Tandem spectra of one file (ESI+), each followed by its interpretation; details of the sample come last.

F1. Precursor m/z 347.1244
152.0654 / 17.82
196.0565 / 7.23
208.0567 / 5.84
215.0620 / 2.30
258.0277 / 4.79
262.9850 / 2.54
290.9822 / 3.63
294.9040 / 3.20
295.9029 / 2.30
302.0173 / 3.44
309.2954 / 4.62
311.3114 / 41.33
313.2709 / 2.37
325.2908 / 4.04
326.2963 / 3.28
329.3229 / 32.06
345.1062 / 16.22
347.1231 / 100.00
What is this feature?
Tentative composition C17H19N2O6+. A better scan would help confirm this. Observed at 2.6 min.

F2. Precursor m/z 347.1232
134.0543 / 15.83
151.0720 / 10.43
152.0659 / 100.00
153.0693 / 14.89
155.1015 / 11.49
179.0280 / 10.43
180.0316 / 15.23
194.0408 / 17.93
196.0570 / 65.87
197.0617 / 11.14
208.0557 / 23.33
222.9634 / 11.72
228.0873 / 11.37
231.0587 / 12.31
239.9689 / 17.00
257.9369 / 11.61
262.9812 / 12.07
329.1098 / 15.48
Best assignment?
The ion is C17H19N2O6+. A better scan would help confirm this. Much of the strong signal is not assigned to this ion. Observed at 2.6 min.

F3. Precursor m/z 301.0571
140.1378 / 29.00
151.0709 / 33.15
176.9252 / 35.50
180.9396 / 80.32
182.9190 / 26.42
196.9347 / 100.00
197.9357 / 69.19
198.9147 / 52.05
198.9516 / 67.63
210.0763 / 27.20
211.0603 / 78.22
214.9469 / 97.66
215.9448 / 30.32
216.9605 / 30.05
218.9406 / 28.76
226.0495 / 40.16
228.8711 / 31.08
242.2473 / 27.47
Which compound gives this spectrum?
Likely inorganic or metal-containing ion. Confidence 0.65. Observed at 5.6 min.

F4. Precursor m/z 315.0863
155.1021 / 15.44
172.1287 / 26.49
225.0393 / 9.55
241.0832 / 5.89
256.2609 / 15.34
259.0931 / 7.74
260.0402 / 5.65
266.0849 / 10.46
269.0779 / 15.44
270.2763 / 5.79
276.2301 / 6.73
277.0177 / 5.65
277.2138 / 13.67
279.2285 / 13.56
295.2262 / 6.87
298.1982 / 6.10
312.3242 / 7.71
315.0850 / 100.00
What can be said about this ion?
The ion is C17H15O6+. A better scan would help confirm this. Observed at 6.4 min.

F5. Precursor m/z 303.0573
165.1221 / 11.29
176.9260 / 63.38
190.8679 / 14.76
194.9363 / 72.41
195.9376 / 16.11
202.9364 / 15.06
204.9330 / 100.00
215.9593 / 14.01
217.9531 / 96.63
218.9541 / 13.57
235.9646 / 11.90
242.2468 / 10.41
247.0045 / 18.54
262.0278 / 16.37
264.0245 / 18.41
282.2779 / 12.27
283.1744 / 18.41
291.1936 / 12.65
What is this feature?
Likely inorganic or metal-containing ion. Confidence 0.80. Observed at 6.7 min.

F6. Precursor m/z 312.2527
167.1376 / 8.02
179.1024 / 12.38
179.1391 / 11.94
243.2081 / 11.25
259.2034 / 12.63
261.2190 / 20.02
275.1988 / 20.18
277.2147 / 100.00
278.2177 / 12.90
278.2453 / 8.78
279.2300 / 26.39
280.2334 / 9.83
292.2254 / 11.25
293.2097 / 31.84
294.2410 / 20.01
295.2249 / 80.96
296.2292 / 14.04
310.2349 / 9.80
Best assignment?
Tentative composition C18H34NO3+. Observed at 7.5 min.

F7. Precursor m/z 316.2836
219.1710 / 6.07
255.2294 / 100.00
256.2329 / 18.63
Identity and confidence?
Tentative composition C18H38NO3+. Observed at 7.9 min.

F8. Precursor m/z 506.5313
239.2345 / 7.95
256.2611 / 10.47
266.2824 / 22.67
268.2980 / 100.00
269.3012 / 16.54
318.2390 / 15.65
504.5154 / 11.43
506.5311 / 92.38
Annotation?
Tentative composition C34H68NO+. Observed at 9.7 min.

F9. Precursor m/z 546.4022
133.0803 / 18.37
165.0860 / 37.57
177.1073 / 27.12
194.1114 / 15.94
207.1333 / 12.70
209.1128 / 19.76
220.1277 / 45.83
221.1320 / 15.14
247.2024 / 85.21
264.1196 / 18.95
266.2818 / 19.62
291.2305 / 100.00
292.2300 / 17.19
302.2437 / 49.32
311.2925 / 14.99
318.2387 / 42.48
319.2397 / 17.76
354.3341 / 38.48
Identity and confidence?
The ion is C29H56NO8+. A better scan would help confirm this. Observed at 10.1 min.

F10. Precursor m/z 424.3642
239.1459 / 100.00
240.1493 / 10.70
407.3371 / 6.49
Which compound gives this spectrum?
The ion is C22H50NO6+. Much of the strong signal is not assigned to this ion. Observed at 10.3 min.

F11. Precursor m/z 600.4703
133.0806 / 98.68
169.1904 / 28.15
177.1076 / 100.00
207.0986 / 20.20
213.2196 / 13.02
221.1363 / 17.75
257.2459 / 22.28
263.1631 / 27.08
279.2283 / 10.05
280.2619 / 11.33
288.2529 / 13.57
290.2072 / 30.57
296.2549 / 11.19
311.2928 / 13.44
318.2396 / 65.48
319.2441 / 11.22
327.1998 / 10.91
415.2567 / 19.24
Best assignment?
Tentative composition C30H66NO10+. Much of the strong signal is not assigned to this ion. Observed at 10.3 min.

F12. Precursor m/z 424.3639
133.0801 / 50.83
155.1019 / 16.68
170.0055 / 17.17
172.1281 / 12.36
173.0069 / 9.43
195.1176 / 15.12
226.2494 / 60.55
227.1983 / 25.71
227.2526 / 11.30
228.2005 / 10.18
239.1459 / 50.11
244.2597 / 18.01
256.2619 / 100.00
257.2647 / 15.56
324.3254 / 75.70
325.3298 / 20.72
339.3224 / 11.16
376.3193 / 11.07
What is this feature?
Tentative composition C22H50NO6+. Observed at 10.3 min.

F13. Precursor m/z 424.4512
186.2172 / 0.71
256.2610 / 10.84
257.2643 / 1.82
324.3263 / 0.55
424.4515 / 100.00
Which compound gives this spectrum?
The ion is C28H58NO+. Observed at 10.9 min.

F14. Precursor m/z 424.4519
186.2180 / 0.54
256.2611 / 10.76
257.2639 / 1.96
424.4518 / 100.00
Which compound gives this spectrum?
The ion is C28H58NO+. Observed at 11.0 min.

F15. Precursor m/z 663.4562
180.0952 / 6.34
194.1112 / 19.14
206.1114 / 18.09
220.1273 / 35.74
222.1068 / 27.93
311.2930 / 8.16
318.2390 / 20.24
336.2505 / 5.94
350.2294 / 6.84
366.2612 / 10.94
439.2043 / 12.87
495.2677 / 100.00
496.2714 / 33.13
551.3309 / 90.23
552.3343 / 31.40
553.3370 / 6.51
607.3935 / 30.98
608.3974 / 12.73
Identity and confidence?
[M+H]+ of C42H63O4P, probably Tris(2,4-di-tert-butylphenyl)phosphate, CC(C)(C)c1ccc(OP(=O)(Oc2ccc(C(C)(C)C)cc2C(C)(C)C)Oc2ccc(C(C)(C)C)cc2C(C)(C)C)c(C(C)(C)C)c1. Observed at 11.6 min.

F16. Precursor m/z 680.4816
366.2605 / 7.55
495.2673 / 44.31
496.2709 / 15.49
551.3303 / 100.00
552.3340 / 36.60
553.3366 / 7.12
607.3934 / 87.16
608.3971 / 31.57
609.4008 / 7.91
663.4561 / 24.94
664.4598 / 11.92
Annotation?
Tentative composition C42H67NO4P+. Observed at 11.8 min.

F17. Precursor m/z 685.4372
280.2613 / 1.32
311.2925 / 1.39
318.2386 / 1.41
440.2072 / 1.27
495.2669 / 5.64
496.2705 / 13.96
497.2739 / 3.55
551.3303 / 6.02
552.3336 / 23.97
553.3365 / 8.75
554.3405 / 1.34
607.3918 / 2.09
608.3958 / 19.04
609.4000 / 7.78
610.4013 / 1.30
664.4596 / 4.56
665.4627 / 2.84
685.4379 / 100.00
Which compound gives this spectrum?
Ion C42H63NaO4P+, likely [M+Na]+ of C42H63O4P; structure open. Confidence 0.75. Observed at 11.8 min.
Assigned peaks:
685.4379 = C42H63NaO4P+ precursor
608.3958 = C36H58NaO4P+•
607.3918 = C38H56O4P+
552.3336 = C32H50NaO4P+•
496.2705 = C28H42NaO4P+•
495.2669 = C30H40O4P+
Structure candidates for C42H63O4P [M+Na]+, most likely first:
Tris(2,4-di-tert-butylphenyl)phosphate, CC(C)(C)c1ccc(OP(=O)(Oc2ccc(C(C)(C)C)cc2C(C)(C)C)Oc2ccc(C(C)(C)C)cc2C(C)(C)C)c(C(C)(C)C)c1, p=0.30
other, p=0.70

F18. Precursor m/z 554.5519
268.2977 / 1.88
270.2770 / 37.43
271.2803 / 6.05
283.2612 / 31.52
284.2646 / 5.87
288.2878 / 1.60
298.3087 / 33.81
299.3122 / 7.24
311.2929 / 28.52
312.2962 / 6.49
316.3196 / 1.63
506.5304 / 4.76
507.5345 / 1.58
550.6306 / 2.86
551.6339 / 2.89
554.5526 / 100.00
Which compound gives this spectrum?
The ion is C35H72NO3+. Observed at 11.9 min.

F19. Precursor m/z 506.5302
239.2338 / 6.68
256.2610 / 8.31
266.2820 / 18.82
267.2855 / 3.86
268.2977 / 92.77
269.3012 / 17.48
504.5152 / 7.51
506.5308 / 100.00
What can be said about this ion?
Tentative composition C34H68NO+. Observed at 11.9 min.

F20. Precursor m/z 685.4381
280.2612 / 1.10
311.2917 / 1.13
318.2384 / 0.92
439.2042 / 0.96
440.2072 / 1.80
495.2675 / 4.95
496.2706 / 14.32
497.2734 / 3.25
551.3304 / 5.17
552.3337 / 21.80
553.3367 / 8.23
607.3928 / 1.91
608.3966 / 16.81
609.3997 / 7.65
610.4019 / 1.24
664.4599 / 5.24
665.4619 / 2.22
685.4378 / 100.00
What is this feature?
Ion C42H63NaO4P+, likely [M+Na]+ of C42H63O4P; structure open. Confidence 0.76. Observed at 11.9 min.
Assigned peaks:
685.4378 = C42H63NaO4P+ precursor
608.3966 = C36H58NaO4P+•
607.3928 = C38H56O4P+
552.3337 = C32H50NaO4P+•
496.2706 = C28H42NaO4P+•
439.2042 = C26H32O4P+
Structure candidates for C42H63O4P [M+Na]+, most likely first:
Tris(2,4-di-tert-butylphenyl)phosphate, CC(C)(C)c1ccc(OP(=O)(Oc2ccc(C(C)(C)C)cc2C(C)(C)C)Oc2ccc(C(C)(C)C)cc2C(C)(C)C)c(C(C)(C)C)c1, p=0.30
other, p=0.70

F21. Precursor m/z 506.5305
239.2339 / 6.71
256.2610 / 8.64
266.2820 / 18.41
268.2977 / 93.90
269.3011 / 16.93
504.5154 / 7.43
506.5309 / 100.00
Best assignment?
Tentative composition C34H68NO+. Observed at 12.0 min.

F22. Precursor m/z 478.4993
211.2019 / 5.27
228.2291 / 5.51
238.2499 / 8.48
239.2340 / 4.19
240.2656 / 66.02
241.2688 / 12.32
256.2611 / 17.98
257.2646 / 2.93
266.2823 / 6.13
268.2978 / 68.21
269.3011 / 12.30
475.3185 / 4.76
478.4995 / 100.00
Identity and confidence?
Tentative composition C32H64NO+. Observed at 12.5 min.

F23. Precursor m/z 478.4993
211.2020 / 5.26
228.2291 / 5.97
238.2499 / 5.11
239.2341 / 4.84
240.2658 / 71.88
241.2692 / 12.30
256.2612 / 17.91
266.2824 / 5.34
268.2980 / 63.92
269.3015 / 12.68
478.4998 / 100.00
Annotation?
Tentative composition C32H64NO+. Observed at 12.6 min.

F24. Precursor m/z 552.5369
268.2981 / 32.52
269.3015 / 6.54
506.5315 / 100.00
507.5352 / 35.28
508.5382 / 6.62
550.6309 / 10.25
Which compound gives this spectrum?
Tentative composition C35H70NO3+. Observed at 13.2 min.

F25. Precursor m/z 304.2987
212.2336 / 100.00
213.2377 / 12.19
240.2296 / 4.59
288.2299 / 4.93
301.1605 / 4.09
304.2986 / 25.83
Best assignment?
Tentative composition C21H38N+. A better scan would help confirm this. Much of the strong signal is not assigned to this ion. Observed at 14.1 min.

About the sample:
Organism or sample type: Aspergillus terreus
Acquired on: impact II
Strain: NIH2624
Medium: AF6
Method: impact II
Data set: Aspergillus terreus NIH2624 in different media
Keywords: Aspergillus terreus NIH2624, Aspergillus
